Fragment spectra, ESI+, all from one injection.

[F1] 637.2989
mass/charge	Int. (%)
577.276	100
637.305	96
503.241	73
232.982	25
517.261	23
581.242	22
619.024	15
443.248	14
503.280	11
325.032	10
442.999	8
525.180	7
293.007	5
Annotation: Ion formula probably C34H46NaO10+. Elutes at 3.2 min.
Peaks: 577.276: C32H42NaO8+; 581.242: C30H38NaO10+; 637.305: C34H46NaO10+ (precursor)

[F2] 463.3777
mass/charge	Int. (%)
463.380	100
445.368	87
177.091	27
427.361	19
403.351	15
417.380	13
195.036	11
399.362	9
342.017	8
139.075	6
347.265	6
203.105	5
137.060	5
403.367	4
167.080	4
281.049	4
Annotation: Ion formula probably C29H51O4+. This scan alone may not settle the call. Elutes at 3.4 min.
Peaks: 137.060: C8H9O2+; 139.075: C8H11O2+; 177.091: C11H13O2+; 399.362: C28H47O+; 427.361: C29H47O2+; 445.368: C29H49O3+; 463.380: C29H51O4+ (precursor)
Possible structures for C29H50O4 [M+H]+ (probability): Alpha-Tocospiro A, CC(=O)C1(O)C(C)=C(C)C(=O)C12CCC(C)(CCCC(C)CCCC(C)CCCC(C)C)O2 9%; 6-henicosyl-2,4-dihydroxy-3-methylbenzoic acid, CCCCCCCCCCCCCCCCCCCCCc1cc(O)c(C)c(O)c1C(=O)O 4%; CC1=C(CCC(C)(O)CCCC(C)CCCC(C)CCCC(C)C)C(=O)C2(C)OC2(C)C1=O 4%; CC(=O)C12OC(C)(CCCC(C)CCCC(C)CCCC(C)C)CCC1(O)C(=O)C(C)=C2C 3%; CC1=C(C)C(=O)C2(CCC(C)(O)CCCC(C)CCCC(C)CCCC(C)C)OC2(C)C1=O 3%; something else 77%

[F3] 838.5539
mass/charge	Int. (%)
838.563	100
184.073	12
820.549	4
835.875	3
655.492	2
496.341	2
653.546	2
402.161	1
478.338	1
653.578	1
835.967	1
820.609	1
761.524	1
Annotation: Ion formula probably C46H81NO10P+. This scan alone may not settle the call. Elutes at 4.6 min.
Peaks: 184.073: C5H15NO4P+; 820.549: C46H79NO9P+; 838.563: C46H81NO10P+ (precursor)

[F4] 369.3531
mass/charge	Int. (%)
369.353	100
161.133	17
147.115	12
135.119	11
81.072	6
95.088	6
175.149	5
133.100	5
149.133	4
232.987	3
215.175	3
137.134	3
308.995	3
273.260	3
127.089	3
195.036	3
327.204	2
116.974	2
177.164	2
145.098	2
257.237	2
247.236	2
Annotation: Ion formula C27H45+; adduct and structure open. Elutes at 4.8 min.

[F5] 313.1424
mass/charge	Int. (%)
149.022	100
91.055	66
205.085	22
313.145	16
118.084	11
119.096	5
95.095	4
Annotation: Likely Benzyl butyl phthalate, CCCCOC(=O)c1ccccc1C(=O)OCc1ccccc1 or a close isomer (C19H20O4, [M+H]+). Class: Benzene and substituted derivatives. Elutes at 3.1 min.
Peaks: 91.055: C7H7+; 149.022: C8H5O3+; 205.085: C12H13O3+; 313.145: C19H21O4+ (precursor)
Possible structures for C19H20O4 [M+H]+ (probability): Benzyl butyl phthalate, CCCCOC(=O)c1ccccc1C(=O)OCc1ccccc1 44%; something else 56%

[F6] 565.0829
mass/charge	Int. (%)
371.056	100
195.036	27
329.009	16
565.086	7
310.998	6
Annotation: Candidate ion formulas, none certain: C27H22N2O8PS+ (score 0.09, explains 100%). Elutes at 5.0 min.

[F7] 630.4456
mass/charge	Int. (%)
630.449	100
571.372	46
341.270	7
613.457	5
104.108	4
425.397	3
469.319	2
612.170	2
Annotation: A weak lead: LPC 24:0, C32H66NO7P, [M+Na]+. This ion alone may not settle the call. Elutes at 5.1 min.
Peaks: 104.108: C5H14NO+; 425.397: C27H53O3+; 571.372: C29H57NaO7P+; 630.449: C32H66NNaO7P+ (precursor)

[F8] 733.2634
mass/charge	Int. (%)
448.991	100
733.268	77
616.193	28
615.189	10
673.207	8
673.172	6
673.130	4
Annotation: Candidate ion formulas, none certain: C43H41O11+ (score 0.12, explains 78%). Elutes at 3.3 min.

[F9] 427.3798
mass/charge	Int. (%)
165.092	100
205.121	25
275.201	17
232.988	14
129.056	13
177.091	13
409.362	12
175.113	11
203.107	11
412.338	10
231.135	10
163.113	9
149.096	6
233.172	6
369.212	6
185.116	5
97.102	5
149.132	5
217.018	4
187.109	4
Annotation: Candidate ion formulas, none certain: C26H51O4+ (score 0.58, explains 53%). Top candidate: [M+H]+ of C26H50O4. Assuming C26H51O4+: assigned ions: 185.116 C10H17O3+, 175.113 C12H15O+, 165.092 C10H13O2+, 163.113 C11H15O+, 149.132 C11H17+, 149.096 C10H13O+, 129.056 C6H9O3+, 97.102 C7H13+. Elutes at 4.8 min.

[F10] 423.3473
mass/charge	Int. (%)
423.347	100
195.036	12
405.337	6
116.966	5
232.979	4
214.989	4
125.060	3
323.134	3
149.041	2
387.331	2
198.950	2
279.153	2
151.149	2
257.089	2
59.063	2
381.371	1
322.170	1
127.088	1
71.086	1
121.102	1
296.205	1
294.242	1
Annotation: Neutral losses: H2O to 405.337. Fragments with one fitting formula: 151.149 C11H19+, 121.102 C9H13+, 71.086 C5H11+. Elutes at 3.7 min.

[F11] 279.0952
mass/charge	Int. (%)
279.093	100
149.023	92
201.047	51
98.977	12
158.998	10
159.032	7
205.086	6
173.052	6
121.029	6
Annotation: Ion formula C18H16OP+; adduct and structure open. Elutes at 3.1 min.

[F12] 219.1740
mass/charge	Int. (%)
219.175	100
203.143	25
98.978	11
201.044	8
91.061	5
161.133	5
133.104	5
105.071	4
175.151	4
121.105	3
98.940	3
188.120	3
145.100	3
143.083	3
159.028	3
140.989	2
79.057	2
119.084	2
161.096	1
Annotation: Ion formula C15H23O+; adduct and structure open. Elutes at 3.3 min.

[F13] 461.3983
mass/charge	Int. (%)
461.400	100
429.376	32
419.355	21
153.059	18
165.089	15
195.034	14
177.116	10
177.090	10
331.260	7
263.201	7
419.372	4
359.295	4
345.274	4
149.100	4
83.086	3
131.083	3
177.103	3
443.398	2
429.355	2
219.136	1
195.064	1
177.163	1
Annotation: Ion formula probably C30H53O3+. This scan alone may not settle the call. Elutes at 5.1 min.

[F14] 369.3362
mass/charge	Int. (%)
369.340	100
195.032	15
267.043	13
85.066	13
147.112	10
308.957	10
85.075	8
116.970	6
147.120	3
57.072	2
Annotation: Ion formula probably C23H45O3+. This scan alone may not settle the call. Elutes at 4.0 min.

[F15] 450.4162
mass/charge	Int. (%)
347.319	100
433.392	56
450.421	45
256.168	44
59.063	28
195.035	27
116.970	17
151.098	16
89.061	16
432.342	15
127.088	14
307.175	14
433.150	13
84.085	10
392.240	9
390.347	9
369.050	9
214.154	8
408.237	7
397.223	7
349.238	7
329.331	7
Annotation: Neutral losses: NH3 to 433.392. Fragments with one fitting formula: 127.088 C6H11N2O+, 89.061 C4H9O2+. Elutes at 3.8 min.

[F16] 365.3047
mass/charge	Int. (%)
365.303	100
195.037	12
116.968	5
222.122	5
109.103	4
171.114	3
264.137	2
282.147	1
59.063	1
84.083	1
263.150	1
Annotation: Ion formula probably C21H42NaO3+. This ion alone may not settle the call. Elutes at 3.6 min.

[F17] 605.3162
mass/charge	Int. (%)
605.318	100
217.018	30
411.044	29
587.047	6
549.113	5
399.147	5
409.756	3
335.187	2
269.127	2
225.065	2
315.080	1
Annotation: Tentatively Bis (2,4-di-tert-butylphenyl) pentaerythritol diphosphite, CC(C)(C)c1ccc(OP2OCC3(CO2)COP(Oc2ccc(C(C)(C)C)cc2C(C)(C)C)OC3)c(C(C)(C)C)c1 (C33H50O6P2, [M+H]+). Elutes at 4.6 min.

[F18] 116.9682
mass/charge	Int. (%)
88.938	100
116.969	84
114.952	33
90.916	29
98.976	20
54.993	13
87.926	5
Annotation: Likely inorganic or metal-containing ion. Elutes at 5.0 min.

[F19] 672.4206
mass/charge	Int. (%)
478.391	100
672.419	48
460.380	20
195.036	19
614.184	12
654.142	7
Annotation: Candidate ion formulas, none certain: C31H62NO14+ (score 0.16, explains 55%); C33H64NNaO9P+ (score 0.09, explains 60%). Elutes at 3.4 min.

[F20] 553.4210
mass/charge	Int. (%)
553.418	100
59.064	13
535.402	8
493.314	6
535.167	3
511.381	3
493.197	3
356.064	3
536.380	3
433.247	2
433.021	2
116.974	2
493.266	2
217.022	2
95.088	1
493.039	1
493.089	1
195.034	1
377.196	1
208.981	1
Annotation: Ion formula probably C31H57N2O6+. This ion alone may not settle the call. Elutes at 3.9 min.

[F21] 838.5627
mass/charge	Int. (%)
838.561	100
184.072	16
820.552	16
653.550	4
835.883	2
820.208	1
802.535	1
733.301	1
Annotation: Ion C46H81NO10P+, likely [M+H]+ of C46H80NO10P; structure open. Elutes at 3.7 min.
Peaks: 184.072: C5H15NO4P+; 802.535: C46H77NO8P+; 820.552: C46H79NO9P+; 838.561: C46H81NO10P+ (precursor)

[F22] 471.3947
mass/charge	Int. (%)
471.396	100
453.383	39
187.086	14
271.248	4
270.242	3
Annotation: Ion formula probably C30H51N2O2+. Elutes at 4.6 min.
Peaks: 187.086: C11H11N2O+; 270.242: C16H32NO2+; 453.383: C30H49N2O+; 471.396: C30H51N2O2+ (precursor)

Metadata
Organism listed for the study: Homo sapiens/Rattus norvegicus
Sample: method: QTOF positive mode
Dataset: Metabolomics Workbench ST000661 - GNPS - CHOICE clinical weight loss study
